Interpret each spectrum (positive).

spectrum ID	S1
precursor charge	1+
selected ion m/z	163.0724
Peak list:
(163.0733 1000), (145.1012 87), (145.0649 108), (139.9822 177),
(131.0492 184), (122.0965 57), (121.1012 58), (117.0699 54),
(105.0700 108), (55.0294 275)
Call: Low-mass fragments fit 55.0294 C2H3N2+. No confident formula. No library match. RT 199 s.

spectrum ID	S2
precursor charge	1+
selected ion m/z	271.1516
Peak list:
(241.1409 51) [C11H22NaO4+], (209.1147 93) [C10H18NaO3+], (195.0990 364) [C9H16NaO3+], (177.0885 35),
(166.0928 30), (165.0884 1000) [C8H14NaO2+], (163.0727 173), (147.0441 127),
(126.0551 26), (123.1169 28)
Call: Ion formula probably C12H24NaO5+. This ion alone may not settle the call. RT 199 s.

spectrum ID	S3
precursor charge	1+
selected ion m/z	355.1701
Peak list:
(355.1697 165) [C12H24N6NaO5+ precursor], (325.1594 111) [C11H22N6NaO4+], (294.1360 70), (293.1334 1000) [C10H18N6NaO3+],
(263.1229 47) [C9H16N6NaO2+], (261.1073 37), (249.1070 56) [C8H14N6NaO2+], (217.0809 83),
(185.0548 24)
Call: Ion formula probably C12H24N6NaO5+. RT 200 s.
Structure candidates for C12H24N6O5 [M+Na]+, most likely first: COCN(COC)c1nc(NCO)nc(N(COC)COC)n1 (0.20); COCNc1nc(N(CO)COC)nc(N(COC)COC)n1 (0.15); not listed (0.65)

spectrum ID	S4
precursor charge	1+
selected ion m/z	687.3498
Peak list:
(356.1732 48), (355.1700 548) [C12H24N6NaO5+], (325.1593 217), (294.1361 72),
(293.1333 1000), (263.1227 40) [C9H16N6NaO2+], (261.1070 20), (249.1069 23),
(217.0808 54) [C7H10N6NaO+]
Call: Likely formula C12H24N6O5 ([2M+Na]+, ion C24H48N12NaO10+). This ion alone may not settle the call. RT 200 s.

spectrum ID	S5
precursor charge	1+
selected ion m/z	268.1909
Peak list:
(268.1909 1000) [C15H26NO3+ precursor], (250.1804 42) [C15H24NO2+], (250.0536 19), (206.1541 119) [C13H20NO+],
(202.1076 19), (188.0377 130), (123.1169 27) [C9H15+], (102.0914 16) [C5H12NO+],
(81.0699 19) [C6H9+], (81.0336 29) [C5H5O+]
Call: Composition C15H26NO3+; not identified further. RT 200 s.

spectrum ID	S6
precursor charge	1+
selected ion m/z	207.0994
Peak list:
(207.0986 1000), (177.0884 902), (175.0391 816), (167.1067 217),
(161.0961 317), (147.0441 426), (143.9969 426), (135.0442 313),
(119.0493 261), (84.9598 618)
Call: Ion formula probably C10H16NaO3+. A better scan would help confirm this. RT 200 s.

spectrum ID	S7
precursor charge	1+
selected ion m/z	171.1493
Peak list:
(171.1492 1000) [C9H19N2O+ precursor], (148.9771 326), (148.0185 101), (130.9665 98),
(130.0652 261), (109.1012 92) [C8H13+], (95.0856 103) [C7H11+], (89.0710 563) [C3H9N2O+],
(83.0855 100) [C6H11+], (72.0445 288) [C3H6NO+]
Call: Likely formula C9H18N2O ([M+H]+, ion C9H19N2O+). A better scan would help confirm this. RT 201 s.

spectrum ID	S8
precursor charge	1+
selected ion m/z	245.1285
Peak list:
(245.1281 1000) [C14H17N2O2+ precursor], (217.1339 120) [C13H17N2O+], (213.0960 115), (189.1123 265),
(154.0739 98) [C7H10N2O2+•], (125.0962 276) [C8H13O+], (120.0809 712) [C8H10N+], (98.0602 147) [C5H8NO+],
(97.1013 192) [C7H13+], (70.0653 602) [C4H8N+]
Call: [M+H]+ of C14H16N2O2; a weak lead is cyclo(L-Phe-D-Pro), O=C1NC(Cc2ccccc2)C(=O)N2CCCC12 or something close to it. Class: Carboxylic acids and derivatives. RT 201 s.
Structure candidates, most likely first: cyclo(L-Phe-D-Pro), O=C1NC(Cc2ccccc2)C(=O)N2CCCC12 as [M+H]+ (0.37); Prolylyphenylalanine, O=C(O)C(Cc1ccccc1)NC(=O)C1CCCN1 as [M+H-H2O]+ (0.04); not listed (0.59)

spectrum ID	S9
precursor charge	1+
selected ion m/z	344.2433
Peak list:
(344.2432 707) [C18H34NO5+ precursor], (207.0990 160), (177.0885 278), (163.0729 153),
(123.1169 213) [C9H15+], (102.0915 1000) [C5H12NO+], (101.0235 47) [C4H5O3+], (84.0809 48) [C5H10N+],
(81.0700 72) [C6H9+], (62.0603 53) [C2H8NO+]
Call: Ion formula probably C18H34NO5+. RT 202 s.

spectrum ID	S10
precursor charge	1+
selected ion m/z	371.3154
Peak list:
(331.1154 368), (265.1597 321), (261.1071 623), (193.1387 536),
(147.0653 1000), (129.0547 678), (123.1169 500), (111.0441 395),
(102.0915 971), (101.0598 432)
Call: Low-mass fragments fit 147.0653 C6H11O4+, 129.0547 C6H9O3+, 123.1169 C9H15+, 111.0441 C6H7O2+, 102.0915 C5H12NO+, 101.0598 C5H9O2+. No confident formula. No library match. RT 202 s.

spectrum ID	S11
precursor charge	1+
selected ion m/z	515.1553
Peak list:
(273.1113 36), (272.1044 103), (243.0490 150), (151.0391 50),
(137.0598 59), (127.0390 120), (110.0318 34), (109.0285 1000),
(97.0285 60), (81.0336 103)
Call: Low-mass fragments fit 127.0390 C6H7O3+, 109.0285 C6H5O2+, 97.0285 C5H5O2+, 81.0336 C5H5O+. No confident formula. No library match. RT 202 s.

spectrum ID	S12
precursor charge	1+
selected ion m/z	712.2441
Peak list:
(516.1572 80), (515.1550 503) [C26H27O11+], (272.1044 128) [C16H16O4+•], (243.0493 285) [C10H11O7+],
(216.1233 195) [C10H18NO4+], (151.0391 69) [C8H7O3+], (137.0600 88) [C8H9O2+], (127.0391 140) [C6H7O3+],
(109.0286 1000) [C6H5O2+], (81.0336 71) [C5H5O+]
Call: Ion formula probably C32H42NO17+. RT 203 s.
Structure candidates for C32H38O17 [M+NH4]+, most likely first: COc1cc(C2C3C(=O)OCC4OC(CO)(OC5OC(CO)C(O)C(O)C5O)C(OC(=O)C3C2c2ccc(O)c(OC)c2)C4O)ccc1O (0.34); Sucrose 1',4'-(4,4'-dihydroxy-3,3'-dimethoxy-b-truxinate), COc1cc(C2C3C(=O)OCC4(OC5OC(CO)C(O)C(O)C5O)OC(CO)C(OC(=O)C3C2c2ccc(O)c(OC)c2)C4O)ccc1O (0.07); not listed (0.59)

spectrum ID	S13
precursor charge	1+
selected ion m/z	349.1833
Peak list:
(330.1697 69), (269.1363 91) [C10H17N6O3+], (255.1199 153) [C9H15N6O3+], (239.1251 61) [C9H15N6O2+],
(225.1096 371), (207.0990 328), (177.0885 206) [C7H9N6+], (163.0728 1000) [C6H7N6+],
(142.0501 61) [C6H8NO3+], (72.0445 64) [C3H6NO+]
Call: [M+H]+ of C12H24N6O6; a weak lead is COCN(CO)c1nc(N(CO)CO)nc(N(COC)COC)n1 or something close to it. Class: Organonitrogen compounds. RT 203 s.
Structure candidates for C12H24N6O6 [M+H]+, most likely first: COCN(CO)c1nc(N(CO)COC)nc(N(CO)COC)n1 (0.30); COCN(CO)c1nc(N(CO)CO)nc(N(COC)COC)n1 (0.26); not listed (0.44)

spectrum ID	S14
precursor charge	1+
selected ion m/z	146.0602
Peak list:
(146.0602 773) [C9H8NO+ precursor], (123.9645 37), (122.0193 82), (119.0686 66),
(119.0494 46) [C8H7O+], (118.0652 1000) [C8H8N+], (117.0700 22), (100.1123 39),
(99.0442 63), (91.0542 48) [C7H7+]
Call: Composition C9H8NO+; not identified further. Class: Indoles and derivatives. A better scan would help confirm this. RT 203 s.

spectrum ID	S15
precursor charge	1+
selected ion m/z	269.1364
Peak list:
(269.1346 59) [C12H22NaO5+ precursor], (237.1024 91), (224.0899 33), (207.0991 219) [C10H16NaO3+],
(206.1540 52), (178.0924 41), (177.0885 1000) [C9H14NaO2+], (164.0756 30),
(163.0728 980) [C8H12NaO2+], (136.0620 49)
Call: Likely formula C12H22O5 ([M+Na]+, ion C12H22NaO5+). This ion alone may not settle the call. RT 204 s.

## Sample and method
MS platform: Q Exactive
Run details: run type: blank; method: C18 reverse phase, positive ESI, Q Exactive
Data set: Chemical and Genetic Fungal Diversity
Repository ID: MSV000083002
